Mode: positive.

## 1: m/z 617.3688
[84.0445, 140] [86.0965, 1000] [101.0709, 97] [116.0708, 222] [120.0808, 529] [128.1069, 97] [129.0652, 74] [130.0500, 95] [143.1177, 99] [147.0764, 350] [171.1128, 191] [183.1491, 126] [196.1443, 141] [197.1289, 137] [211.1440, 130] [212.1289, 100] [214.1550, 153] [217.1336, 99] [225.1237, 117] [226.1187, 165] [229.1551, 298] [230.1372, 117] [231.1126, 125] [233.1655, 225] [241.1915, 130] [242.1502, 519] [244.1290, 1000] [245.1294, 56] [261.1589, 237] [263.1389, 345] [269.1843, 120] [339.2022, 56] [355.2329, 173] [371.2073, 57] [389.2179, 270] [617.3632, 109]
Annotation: C31H49N6O7+; most likely C31H48N6O7 as [M+H]+. No structure assigned. This scan alone may not settle the call. (p = 0.77). tR 182 s.

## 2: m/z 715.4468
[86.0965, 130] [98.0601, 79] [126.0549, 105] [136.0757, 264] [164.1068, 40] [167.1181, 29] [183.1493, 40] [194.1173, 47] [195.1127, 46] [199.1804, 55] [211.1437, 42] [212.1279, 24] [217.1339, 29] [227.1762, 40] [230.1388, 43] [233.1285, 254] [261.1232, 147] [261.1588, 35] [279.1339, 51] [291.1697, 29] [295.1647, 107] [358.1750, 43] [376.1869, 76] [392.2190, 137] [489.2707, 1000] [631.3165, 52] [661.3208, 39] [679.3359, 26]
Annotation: Small ions: 136.0757 C8H10NO+, 98.0601 C5H8NO+, 86.0965 C5H12N+. tR 185 s.

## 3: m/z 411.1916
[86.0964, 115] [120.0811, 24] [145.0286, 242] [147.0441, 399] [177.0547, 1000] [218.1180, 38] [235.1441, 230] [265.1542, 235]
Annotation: Likely COc1cc(C=CC(=O)NCCCCNC(=O)C=Cc2ccc(O)cc2)ccc1O (C23H26N2O5, [M+H]+). (p = 0.72). tR 186 s.
Candidates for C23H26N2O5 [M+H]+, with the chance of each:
COc1cc(C=CC(=O)NCCCCNC(=O)C=Cc2ccc(O)cc2)ccc1O, p=0.72
Coumaroyl feruloylputrescine, COc1cc(C=CC(=O)N(CCCCN)C(=O)C=Cc2ccc(O)cc2)ccc1O, p=0.04
none of these, p=0.24

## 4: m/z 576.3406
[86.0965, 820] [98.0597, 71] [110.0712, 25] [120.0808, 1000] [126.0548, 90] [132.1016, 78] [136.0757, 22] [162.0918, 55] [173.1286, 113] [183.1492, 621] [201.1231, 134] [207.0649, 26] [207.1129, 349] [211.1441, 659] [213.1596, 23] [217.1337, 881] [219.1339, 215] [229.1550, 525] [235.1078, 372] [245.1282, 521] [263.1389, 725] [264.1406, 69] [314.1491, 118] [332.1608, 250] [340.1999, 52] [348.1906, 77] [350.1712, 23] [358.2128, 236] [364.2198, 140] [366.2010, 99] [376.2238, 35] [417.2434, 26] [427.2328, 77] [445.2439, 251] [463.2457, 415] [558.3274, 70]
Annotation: Small ions: 173.1286 C8H17N2O2+, 120.0808 C8H10N+, 86.0965 C5H12N+. Formula candidates: C29H46N5O7+, score 0.20. tR 187 s.

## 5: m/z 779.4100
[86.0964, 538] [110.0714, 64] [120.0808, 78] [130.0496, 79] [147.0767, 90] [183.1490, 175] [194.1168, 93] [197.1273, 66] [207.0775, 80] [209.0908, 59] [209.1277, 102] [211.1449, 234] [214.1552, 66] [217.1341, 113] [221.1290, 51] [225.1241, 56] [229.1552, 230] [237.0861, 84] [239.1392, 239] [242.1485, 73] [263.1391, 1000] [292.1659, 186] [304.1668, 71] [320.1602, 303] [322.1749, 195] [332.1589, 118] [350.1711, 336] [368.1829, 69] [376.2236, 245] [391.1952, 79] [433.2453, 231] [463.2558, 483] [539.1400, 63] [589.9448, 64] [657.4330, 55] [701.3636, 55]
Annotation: Small ions: 147.0767 C5H11N2O3+, 130.0496 C5H8NO3+, 120.0808 C8H10N+, 86.0964 C5H12N+. tR 188 s.

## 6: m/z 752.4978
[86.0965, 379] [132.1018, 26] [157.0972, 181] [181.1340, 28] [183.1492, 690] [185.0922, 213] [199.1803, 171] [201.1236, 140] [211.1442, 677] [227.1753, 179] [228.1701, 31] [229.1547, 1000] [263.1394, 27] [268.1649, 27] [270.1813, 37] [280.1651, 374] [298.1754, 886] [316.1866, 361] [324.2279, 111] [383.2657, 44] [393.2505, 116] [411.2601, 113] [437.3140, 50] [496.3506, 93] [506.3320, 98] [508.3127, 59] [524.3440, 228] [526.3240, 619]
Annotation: Small ions: 157.0972 C7H13N2O2+, 86.0965 C5H12N+. tR 191 s.

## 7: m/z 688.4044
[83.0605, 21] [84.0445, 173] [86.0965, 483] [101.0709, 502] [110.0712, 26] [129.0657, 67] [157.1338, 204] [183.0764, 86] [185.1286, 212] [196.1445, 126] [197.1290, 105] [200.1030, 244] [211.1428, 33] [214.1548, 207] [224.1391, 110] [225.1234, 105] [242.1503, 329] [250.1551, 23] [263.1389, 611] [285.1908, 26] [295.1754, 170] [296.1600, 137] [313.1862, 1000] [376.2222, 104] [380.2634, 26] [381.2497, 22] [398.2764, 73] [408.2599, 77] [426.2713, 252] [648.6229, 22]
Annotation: Small ions: 157.1338 C8H17N2O+, 129.0657 C5H9N2O2+, 101.0709 C4H9N2O+, 86.0965 C5H12N+, 84.0445 C4H6NO+. tR 191 s.

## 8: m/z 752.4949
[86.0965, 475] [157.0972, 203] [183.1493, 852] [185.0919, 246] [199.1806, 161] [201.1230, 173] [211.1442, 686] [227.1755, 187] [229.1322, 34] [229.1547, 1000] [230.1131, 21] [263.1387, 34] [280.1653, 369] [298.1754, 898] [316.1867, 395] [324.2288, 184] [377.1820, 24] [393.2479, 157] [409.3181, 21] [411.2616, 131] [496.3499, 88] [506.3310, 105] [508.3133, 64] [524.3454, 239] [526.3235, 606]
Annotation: Small ions: 157.0972 C7H13N2O2+, 86.0965 C5H12N+. tR 193 s.

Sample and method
Source: Zea mays
Instrument: Q-Exactive
Preparation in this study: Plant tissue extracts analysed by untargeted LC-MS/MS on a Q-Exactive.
This injection: treatment: uninoculated control; material: seed; time: time point T2
Study: Corn Time Laps II
Keywords: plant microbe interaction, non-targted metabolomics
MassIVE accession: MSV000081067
